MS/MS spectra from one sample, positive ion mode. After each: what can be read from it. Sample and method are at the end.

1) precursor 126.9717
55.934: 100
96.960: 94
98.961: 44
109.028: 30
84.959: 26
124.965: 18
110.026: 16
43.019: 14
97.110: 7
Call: Reads as inorganic or metal-containing ion. Confidence 0.80. It comes off at 13.9 min.

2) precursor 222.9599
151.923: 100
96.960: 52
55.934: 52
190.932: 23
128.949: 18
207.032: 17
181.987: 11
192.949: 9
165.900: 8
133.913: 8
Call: Reads as inorganic or metal-containing ion. Confidence 0.80. It comes off at 13.9 min.

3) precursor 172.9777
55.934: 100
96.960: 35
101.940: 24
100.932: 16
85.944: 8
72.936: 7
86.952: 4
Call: Reads as inorganic or metal-containing ion. Confidence 0.80. It comes off at 13.9 min.

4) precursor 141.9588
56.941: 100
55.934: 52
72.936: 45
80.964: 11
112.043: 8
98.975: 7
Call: Reads as inorganic or metal-containing ion. Confidence 0.80. It comes off at 13.9 min.

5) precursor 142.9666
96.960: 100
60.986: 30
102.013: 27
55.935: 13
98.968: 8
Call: Reads as inorganic or metal-containing ion. Confidence 0.80. It comes off at 13.9 min.

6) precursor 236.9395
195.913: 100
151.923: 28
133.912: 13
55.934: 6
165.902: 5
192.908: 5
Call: Reads as inorganic or metal-containing ion. Confidence 0.80. It comes off at 13.9 min.

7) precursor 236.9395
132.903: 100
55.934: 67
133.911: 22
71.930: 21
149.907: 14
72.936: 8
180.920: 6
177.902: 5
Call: Reads as inorganic or metal-containing ion. Confidence 0.80. It comes off at 13.9 min.

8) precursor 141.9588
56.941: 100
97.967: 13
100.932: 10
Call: Reads as inorganic or metal-containing ion. Confidence 0.80. It comes off at 13.9 min.

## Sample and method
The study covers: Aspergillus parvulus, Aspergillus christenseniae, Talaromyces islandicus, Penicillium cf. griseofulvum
MS platform: 6545 Q-TOF LC/MS
Data set: Production of fungal quinones - problems and prospects MS data
Keywords: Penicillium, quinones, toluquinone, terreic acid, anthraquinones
